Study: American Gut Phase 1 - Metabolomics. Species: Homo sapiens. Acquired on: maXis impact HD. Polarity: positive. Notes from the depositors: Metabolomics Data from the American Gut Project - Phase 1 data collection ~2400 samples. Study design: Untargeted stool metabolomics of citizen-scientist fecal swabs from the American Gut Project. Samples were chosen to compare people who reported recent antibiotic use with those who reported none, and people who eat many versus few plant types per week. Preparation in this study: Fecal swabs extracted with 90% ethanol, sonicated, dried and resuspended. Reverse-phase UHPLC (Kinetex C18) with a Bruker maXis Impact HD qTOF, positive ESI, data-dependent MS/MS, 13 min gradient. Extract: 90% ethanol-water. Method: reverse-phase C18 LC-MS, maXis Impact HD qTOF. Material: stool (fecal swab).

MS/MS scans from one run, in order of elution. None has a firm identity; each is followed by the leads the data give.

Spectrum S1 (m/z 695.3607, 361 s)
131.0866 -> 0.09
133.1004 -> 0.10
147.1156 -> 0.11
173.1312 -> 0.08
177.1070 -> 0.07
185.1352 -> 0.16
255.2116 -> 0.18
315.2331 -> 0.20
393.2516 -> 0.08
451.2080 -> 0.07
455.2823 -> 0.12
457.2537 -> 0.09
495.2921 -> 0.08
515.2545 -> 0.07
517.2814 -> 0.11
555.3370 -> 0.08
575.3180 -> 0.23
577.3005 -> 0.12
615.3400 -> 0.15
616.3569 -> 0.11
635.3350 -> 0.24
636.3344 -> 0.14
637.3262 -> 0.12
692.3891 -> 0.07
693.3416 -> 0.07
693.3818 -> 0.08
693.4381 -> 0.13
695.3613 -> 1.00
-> Composition C36H55O13+; not identified further. This scan alone may not settle the call.

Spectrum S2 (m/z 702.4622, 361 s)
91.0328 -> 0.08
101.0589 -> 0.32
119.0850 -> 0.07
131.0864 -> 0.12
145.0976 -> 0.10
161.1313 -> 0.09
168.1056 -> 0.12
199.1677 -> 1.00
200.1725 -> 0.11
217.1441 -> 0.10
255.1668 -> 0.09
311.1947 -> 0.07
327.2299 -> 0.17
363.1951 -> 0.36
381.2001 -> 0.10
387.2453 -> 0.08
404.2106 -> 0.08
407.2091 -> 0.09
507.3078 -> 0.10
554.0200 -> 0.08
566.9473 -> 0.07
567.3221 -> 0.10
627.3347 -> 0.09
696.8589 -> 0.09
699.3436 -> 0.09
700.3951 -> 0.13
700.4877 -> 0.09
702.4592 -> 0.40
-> Ion formula probably C33H68NO14+. This scan alone may not settle the call. Estimated probability 0.77.
Annotated peaks: 702.4592: C33H68NO14+ precursor; 404.2106: C15H34NO11+; 363.1951: C24H27O3+; 327.2299: C22H31O2+; 217.1441: C11H21O4+; 199.1677: C12H23O2+; 161.1313: C12H17+; 119.0850: C9H11+; 101.0589: C5H9O2+

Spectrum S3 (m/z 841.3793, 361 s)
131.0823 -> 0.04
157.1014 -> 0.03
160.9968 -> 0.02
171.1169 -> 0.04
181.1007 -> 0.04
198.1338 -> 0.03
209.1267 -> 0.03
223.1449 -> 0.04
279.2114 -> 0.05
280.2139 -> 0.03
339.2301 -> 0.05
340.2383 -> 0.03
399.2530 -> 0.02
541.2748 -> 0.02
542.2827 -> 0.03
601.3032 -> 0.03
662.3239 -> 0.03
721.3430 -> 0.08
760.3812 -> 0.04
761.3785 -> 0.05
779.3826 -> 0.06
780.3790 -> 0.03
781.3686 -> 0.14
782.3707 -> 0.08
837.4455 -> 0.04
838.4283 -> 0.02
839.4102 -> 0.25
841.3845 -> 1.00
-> Ion formula probably C39H62NaO18+. This ion alone may not settle the call. Estimated probability 0.71.
Annotated peaks: 841.3845: C39H62NaO18+ precursor; 780.3790: C36H60O18+•; 779.3826: C38H60NaO15+ (CH2O3 lost); 662.3239: C33H51NaO12+•; 542.2827: C29H43NaO8+•; 541.2748: C29H42NaO8+; 399.2530: C25H35O4+; 279.2114: C21H27+; 181.1007: C14H13+; 171.1169: C13H15+; 157.1014: C12H13+

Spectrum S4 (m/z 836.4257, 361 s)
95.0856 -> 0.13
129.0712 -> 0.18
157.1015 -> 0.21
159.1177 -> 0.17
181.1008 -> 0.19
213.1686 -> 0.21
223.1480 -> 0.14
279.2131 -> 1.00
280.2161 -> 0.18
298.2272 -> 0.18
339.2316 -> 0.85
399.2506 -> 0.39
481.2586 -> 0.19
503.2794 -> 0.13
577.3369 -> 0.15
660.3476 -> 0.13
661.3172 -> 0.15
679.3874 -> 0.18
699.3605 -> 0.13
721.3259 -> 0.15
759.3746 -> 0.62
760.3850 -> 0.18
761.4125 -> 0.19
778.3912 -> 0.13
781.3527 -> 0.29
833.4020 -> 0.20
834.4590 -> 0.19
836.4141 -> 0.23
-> Ion formula probably C39H66NO18+. This scan alone may not settle the call. Estimated probability 0.80.
Annotated peaks: 760.3850: C37H60O16+•; 759.3746: C37H59O16+ (C2H7NO2 lost); 721.3259: C33H53O17+; 679.3874: C33H59O14+; 660.3476: C36H52O11+•; 577.3369: C32H49O9+; 399.2506: C25H35O4+; 339.2316: C23H31O2+; 298.2272: C21H30O+•; 223.1480: C17H19+; 181.1008: C14H13+; 157.1015: C12H13+; 95.0856: C7H11+

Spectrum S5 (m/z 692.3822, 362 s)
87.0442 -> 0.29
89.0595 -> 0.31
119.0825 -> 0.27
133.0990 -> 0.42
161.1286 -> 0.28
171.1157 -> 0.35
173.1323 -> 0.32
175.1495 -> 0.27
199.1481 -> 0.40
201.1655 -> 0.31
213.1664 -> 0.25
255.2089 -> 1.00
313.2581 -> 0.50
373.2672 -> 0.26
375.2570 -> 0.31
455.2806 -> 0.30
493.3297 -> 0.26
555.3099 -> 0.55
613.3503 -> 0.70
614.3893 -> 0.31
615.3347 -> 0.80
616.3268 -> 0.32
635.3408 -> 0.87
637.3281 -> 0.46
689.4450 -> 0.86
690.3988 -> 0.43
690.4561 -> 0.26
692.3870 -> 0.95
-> Ion formula probably C33H58NO14+. This scan alone may not settle the call.

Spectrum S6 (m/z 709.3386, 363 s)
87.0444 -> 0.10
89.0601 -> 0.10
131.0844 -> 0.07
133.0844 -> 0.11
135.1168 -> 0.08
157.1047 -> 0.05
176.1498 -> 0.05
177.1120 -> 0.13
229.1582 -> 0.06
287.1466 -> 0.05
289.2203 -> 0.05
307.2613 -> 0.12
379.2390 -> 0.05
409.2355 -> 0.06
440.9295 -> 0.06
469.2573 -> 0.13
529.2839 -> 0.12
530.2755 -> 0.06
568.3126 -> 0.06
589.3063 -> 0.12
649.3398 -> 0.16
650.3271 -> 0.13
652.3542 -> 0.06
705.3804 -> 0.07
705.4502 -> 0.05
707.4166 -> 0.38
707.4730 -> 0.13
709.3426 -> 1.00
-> Ion formula probably C34H54NaO14+. This scan alone may not settle the call.

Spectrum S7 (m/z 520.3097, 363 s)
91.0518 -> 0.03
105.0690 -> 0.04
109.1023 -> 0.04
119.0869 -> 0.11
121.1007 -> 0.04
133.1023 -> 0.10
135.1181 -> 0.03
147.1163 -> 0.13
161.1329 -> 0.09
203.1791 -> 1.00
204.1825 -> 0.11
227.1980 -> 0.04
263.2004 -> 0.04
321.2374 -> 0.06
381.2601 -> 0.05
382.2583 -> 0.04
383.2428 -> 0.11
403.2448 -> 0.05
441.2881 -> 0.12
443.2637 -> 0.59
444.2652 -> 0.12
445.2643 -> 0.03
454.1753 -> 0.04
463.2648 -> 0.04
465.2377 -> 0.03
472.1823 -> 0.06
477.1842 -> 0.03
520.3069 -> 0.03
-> Ion formula probably C25H46NO10+. Estimated probability 0.70.
Annotated peaks: 520.3069: C25H46NO10+ precursor; 443.2637: C23H39O8+ (C2H7NO2 lost); 403.2448: C24H35O5+; 383.2428: C21H35O6+; 382.2583: C21H36NO5+; 263.2004: C17H27O2+; 203.1791: C15H23+; 161.1329: C12H17+; 147.1163: C11H15+; 121.1007: C9H13+

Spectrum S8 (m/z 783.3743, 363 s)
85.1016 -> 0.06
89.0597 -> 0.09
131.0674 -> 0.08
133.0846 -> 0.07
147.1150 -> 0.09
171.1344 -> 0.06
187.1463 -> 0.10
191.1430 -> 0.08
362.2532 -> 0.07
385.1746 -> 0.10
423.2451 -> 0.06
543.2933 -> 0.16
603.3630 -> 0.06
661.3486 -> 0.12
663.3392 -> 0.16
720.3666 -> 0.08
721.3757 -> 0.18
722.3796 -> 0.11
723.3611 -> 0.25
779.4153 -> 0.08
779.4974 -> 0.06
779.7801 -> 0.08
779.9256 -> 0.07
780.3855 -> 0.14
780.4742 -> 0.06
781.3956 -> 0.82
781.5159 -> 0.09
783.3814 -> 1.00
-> Small ions: 89.0597 C4H9O2+, 85.1016 C6H13+. No formula scored well. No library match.

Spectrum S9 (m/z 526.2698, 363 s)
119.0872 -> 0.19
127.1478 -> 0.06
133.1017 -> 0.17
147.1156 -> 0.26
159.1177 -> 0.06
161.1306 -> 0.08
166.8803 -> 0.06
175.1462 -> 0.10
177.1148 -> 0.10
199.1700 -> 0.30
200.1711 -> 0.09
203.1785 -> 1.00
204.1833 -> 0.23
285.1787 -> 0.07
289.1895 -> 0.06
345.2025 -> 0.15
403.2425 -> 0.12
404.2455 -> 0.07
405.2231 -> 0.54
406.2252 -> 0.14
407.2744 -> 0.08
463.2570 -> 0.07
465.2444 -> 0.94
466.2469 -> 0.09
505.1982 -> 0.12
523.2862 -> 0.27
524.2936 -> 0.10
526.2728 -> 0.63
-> Small ions: 127.1478 C9H19+. No formula scored well. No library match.

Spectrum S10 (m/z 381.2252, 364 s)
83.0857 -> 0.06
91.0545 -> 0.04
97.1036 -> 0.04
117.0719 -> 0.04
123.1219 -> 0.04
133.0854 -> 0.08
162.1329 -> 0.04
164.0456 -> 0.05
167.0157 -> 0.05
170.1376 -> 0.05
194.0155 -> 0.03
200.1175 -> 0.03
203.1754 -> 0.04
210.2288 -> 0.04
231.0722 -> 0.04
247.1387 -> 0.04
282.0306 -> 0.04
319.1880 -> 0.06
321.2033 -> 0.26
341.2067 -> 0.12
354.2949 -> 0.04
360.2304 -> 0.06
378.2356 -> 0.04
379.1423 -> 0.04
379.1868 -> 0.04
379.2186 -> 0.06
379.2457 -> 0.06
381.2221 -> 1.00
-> Ion formula probably C19H34NaO6+. This scan alone may not settle the call.

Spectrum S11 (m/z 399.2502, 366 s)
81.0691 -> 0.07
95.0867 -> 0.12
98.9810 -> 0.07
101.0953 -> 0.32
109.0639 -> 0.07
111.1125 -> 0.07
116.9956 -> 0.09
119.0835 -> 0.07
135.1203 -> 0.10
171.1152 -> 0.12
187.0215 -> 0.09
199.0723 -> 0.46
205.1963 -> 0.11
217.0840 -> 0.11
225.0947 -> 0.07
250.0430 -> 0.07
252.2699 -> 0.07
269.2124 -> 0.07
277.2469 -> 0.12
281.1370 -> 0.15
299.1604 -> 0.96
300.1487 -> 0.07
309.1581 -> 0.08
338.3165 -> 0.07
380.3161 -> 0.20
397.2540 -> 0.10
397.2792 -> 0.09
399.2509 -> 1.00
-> Tentatively Tri(butoxyethyl)phosphate, CCCCOCCOP(=O)(OCCOCCCC)OCCOCCCC or a related isomer (C18H39O7P, [M+H]+). Estimated probability 0.65.
Ranked candidates for C18H39O7P [M+H]+: Tri(butoxyethyl)phosphate, CCCCOCCOP(=O)(OCCOCCCC)OCCOCCCC, p=0.52; tris[1-(2-methylpropoxy)ethyl] phosphate, CC(C)COC(C)OP(=O)(OC(C)OCC(C)C)OC(C)OCC(C)C, p=0.11; something else, p=0.37
Annotated peaks: 399.2509: C18H40O7P+ precursor; 299.1604: C12H28O6P+; 217.0840: C6H18O6P+; 199.0723: C6H16O5P+; 109.0639: C7H9O+; 101.0953: C6H13O+; 81.0691: C6H9+

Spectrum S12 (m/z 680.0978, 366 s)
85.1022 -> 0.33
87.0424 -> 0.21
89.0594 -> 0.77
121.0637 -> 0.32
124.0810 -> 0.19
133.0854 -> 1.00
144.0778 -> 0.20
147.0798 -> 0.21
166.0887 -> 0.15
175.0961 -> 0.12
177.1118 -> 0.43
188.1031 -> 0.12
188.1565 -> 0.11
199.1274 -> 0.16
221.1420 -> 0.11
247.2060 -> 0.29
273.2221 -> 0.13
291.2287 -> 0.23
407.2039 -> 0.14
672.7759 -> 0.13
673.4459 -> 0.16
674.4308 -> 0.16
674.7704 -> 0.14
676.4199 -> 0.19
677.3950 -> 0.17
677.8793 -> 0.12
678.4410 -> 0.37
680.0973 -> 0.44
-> Small ions: 89.0594 C4H9O2+. No formula scored well. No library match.

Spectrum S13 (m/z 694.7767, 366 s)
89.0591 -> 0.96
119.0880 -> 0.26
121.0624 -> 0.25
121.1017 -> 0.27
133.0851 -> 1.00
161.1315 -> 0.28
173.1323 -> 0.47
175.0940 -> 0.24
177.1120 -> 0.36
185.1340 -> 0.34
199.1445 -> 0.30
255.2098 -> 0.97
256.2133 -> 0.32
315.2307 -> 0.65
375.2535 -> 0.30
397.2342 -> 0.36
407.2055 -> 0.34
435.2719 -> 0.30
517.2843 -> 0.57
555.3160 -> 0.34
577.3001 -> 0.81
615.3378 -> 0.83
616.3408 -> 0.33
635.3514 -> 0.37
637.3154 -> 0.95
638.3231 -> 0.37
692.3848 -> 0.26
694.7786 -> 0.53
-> Small ions: 173.1323 C13H17+, 161.1315 C12H17+, 121.1017 C9H13+, 89.0591 C4H9O2+. No formula scored well. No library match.

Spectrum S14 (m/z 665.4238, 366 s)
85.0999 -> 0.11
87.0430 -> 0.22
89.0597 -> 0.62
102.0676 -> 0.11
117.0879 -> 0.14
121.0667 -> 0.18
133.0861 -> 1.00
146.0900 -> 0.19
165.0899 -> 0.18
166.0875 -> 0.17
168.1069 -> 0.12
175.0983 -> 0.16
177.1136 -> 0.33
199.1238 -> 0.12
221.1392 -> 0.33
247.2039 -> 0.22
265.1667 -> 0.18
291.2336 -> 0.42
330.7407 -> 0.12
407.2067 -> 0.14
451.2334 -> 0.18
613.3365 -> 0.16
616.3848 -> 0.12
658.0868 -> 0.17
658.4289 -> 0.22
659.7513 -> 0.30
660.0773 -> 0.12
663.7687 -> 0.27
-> Small ions: 89.0597 C4H9O2+, 87.0430 C4H7O2+. No formula scored well. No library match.

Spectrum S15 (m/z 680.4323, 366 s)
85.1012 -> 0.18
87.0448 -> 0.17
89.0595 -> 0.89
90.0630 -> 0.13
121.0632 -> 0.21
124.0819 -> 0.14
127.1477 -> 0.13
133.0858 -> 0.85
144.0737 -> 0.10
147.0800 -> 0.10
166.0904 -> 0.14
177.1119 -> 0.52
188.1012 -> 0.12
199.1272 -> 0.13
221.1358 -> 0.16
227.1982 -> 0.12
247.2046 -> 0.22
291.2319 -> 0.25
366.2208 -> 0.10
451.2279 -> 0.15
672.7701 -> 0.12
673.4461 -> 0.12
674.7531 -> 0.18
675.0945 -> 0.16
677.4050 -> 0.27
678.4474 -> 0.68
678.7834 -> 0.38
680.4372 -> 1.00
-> Small ions: 127.1477 C9H19+, 89.0595 C4H9O2+, 87.0448 C4H7O2+, 85.1012 C6H13+. No formula scored well. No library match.

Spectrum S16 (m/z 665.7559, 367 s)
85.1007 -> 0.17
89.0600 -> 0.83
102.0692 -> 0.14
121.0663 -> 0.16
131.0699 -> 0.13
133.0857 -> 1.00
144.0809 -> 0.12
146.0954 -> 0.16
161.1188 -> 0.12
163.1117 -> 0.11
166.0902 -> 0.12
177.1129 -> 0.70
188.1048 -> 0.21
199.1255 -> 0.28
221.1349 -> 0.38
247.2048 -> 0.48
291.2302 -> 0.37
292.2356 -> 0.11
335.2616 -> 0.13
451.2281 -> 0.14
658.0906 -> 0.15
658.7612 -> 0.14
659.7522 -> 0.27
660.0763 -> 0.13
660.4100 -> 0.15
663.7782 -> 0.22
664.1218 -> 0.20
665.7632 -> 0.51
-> Small ions: 163.1117 C11H15O+, 146.0954 C10H12N+, 144.0809 C10H10N+, 89.0600 C4H9O2+, 85.1007 C6H13+. No formula scored well. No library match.

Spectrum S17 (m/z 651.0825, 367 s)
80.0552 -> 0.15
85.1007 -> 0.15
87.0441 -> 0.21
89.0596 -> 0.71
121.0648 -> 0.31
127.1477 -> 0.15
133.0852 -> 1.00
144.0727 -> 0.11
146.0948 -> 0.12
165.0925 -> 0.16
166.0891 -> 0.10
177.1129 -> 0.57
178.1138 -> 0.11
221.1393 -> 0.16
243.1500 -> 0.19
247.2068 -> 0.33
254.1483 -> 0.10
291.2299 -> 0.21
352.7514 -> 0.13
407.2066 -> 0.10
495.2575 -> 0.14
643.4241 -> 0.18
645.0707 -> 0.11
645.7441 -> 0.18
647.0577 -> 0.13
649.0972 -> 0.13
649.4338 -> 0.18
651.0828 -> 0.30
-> Small ions: 127.1477 C9H19+, 121.0648 C8H9O+, 89.0596 C4H9O2+, 87.0441 C4H7O2+, 85.1007 C6H13+. No formula scored well. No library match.

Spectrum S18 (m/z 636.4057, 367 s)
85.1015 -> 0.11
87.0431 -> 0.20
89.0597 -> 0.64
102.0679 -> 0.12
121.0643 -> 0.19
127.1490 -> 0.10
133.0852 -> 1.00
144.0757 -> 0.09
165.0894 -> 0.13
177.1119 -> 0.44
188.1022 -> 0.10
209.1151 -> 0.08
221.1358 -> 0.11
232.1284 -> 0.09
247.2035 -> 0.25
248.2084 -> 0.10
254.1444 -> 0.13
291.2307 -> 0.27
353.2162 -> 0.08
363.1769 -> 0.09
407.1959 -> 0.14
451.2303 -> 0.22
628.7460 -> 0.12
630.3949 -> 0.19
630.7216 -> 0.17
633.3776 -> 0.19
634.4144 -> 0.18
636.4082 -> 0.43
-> Small ions: 144.0757 C5H10N3O2+, 89.0597 C4H9O2+, 87.0431 C4H7O2+, 85.1015 C6H13+. No formula scored well. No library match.

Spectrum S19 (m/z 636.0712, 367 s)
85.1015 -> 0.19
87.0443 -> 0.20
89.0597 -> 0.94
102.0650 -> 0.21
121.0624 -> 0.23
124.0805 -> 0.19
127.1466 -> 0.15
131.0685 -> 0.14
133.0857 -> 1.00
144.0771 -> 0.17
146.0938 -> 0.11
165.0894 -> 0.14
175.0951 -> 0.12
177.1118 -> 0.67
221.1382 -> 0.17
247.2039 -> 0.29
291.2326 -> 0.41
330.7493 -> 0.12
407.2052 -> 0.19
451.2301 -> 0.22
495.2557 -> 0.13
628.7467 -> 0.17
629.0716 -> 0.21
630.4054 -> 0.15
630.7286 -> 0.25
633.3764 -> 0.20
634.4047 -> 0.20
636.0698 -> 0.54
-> Small ions: 89.0597 C4H9O2+, 87.0443 C4H7O2+, 85.1015 C6H13+. No formula scored well. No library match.
